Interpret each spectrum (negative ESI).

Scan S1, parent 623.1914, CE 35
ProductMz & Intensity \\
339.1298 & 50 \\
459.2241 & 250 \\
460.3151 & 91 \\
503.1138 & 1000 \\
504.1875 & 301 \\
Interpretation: Tentative composition C36H31O10-. This scan alone may not settle the call. (p = 0.71). RT 84.4 min.

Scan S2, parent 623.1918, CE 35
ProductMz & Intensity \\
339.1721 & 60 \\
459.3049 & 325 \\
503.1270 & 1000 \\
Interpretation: Tentative composition C36H31O10-. This scan alone may not settle the call. (p = 0.71). RT 84.2 min.

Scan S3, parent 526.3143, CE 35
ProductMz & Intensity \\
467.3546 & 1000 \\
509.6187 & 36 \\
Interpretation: Tentative composition C24H49NO9P-. Much of the strong signal is not assigned to this ion. RT 84.0 min.

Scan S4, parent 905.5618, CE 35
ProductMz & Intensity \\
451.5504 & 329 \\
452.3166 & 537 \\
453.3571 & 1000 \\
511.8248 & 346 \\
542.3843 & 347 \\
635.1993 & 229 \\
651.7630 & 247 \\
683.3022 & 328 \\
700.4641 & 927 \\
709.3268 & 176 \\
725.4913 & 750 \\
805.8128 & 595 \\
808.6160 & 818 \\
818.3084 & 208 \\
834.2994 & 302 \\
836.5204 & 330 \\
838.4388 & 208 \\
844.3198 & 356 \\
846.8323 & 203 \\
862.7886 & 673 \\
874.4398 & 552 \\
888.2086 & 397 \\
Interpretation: Tentative composition C42H87N2O14P2-. Another ion of the same compound would help confirm this. Much of the strong signal is not assigned to this ion. RT 84.2 min.

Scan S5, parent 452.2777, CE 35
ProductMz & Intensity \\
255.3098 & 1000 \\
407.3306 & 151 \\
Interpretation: Tentative composition C21H43NO7P-. This scan alone may not settle the call. Much of the strong signal is not assigned to this ion. RT 84.0 min.

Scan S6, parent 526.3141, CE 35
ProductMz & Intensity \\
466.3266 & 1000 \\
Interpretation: Tentative composition C24H49NO9P-. This scan alone may not settle the call. RT 84.2 min.

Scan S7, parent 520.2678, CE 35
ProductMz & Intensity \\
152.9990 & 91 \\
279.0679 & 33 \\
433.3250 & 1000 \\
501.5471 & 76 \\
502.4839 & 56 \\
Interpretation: Tentative composition C24H43NO9P-. Much of the strong signal is not assigned to this ion. RT 85.0 min.

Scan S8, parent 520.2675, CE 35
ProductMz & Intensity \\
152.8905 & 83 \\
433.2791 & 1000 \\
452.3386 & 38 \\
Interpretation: Formula candidates: C24H43NO9P- (score 0.75, explains 64%). If right, neutral C24H44NO9P, [M-H]-. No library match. RT 84.6 min.

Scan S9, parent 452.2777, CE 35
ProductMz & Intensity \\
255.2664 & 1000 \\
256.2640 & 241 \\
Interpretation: Tentative composition C21H43NO7P-. This scan alone may not settle the call. RT 84.5 min.

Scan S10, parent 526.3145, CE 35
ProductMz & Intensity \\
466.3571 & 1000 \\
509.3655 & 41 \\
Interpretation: Tentative composition C24H49NO9P-. This scan alone may not settle the call. Much of the strong signal is not assigned to this ion. RT 84.2 min.

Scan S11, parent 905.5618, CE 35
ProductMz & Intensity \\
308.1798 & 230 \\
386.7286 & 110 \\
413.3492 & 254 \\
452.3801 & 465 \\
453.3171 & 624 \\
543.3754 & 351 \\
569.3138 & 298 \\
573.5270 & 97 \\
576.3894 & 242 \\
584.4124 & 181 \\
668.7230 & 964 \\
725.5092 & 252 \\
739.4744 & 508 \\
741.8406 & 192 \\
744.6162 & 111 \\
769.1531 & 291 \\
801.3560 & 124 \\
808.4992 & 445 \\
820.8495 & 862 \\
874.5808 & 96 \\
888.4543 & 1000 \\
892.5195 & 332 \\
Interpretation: Tentative composition C42H87N2O14P2-. Another ion of the same compound would help confirm this. RT 84.3 min.

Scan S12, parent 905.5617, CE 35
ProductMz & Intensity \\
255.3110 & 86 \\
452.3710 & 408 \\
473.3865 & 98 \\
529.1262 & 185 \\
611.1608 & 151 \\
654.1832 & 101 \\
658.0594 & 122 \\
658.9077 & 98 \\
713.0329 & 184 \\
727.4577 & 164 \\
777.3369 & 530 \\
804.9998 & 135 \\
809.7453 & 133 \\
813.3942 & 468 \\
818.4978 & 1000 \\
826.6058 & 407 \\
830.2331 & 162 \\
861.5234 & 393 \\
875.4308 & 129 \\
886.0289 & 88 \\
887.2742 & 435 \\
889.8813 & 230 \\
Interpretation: Tentative composition C42H87N2O14P2-. Another ion of the same compound would help confirm this. Much of the strong signal is not assigned to this ion. RT 84.2 min.

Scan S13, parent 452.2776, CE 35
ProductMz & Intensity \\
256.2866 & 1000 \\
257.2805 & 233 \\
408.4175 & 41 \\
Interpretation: The ion is C21H43NO7P-. This scan alone may not settle the call. RT 84.4 min.

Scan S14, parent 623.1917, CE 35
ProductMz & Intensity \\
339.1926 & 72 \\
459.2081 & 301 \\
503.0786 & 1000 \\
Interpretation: Tentative composition C36H31O10-. This scan alone may not settle the call. Much of the strong signal is not assigned to this ion. RT 84.2 min.

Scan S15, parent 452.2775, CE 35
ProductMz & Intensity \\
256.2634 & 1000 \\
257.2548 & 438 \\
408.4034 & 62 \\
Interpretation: The ion is C21H43NO7P-. This scan alone may not settle the call. RT 84.3 min.

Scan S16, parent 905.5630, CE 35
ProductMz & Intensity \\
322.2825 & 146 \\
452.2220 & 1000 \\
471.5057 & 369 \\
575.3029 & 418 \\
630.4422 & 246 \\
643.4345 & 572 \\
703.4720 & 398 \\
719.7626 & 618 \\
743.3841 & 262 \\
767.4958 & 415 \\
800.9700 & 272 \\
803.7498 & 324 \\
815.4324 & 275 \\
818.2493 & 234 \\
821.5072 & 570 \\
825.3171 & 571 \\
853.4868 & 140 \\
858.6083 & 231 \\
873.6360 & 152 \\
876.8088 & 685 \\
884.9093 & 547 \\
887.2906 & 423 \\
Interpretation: Tentative composition C42H87N2O14P2-. Another ion of the same compound would help confirm this. Much of the strong signal is not assigned to this ion. RT 84.1 min.

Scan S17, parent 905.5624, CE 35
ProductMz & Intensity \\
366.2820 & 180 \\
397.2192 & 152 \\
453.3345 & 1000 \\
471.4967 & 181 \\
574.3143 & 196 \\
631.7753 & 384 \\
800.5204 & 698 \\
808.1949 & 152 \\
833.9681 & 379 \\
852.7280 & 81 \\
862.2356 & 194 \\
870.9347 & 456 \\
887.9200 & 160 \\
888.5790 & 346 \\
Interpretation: Tentative composition C42H87N2O14P2-. Another ion of the same compound would help confirm this. RT 84.2 min.

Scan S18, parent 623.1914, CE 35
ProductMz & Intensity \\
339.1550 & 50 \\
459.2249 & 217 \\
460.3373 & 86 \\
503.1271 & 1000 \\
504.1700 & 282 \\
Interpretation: Tentative composition C36H31O10-. This scan alone may not settle the call. (p = 0.71). RT 84.3 min.

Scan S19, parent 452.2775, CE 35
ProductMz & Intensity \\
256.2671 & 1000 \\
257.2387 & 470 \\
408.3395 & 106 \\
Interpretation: The ion is C21H43NO7P-. This scan alone may not settle the call. RT 84.3 min.

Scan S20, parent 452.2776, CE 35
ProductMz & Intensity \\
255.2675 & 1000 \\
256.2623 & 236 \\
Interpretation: The ion is C21H43NO7P-. This scan alone may not settle the call. RT 84.5 min.

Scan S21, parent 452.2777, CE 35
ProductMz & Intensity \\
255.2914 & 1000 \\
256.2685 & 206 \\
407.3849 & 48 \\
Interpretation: Tentative composition C21H43NO7P-. This scan alone may not settle the call. RT 84.0 min.

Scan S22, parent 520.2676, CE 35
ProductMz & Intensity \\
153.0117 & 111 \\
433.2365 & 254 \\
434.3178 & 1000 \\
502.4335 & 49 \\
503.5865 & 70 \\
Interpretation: Tentative composition C24H43NO9P-. Much of the strong signal is not assigned to this ion. RT 84.7 min.

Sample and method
Listed for the study as a whole: Petroselinum crispum, blank sample
Mass spectrometer: LTQ-FT (Thermo Fisher Scientific)
Run details: tissue: root; organism: Petroselinum crispum; cultivar: Paramount
Dataset: LC-MS analysis of parsley
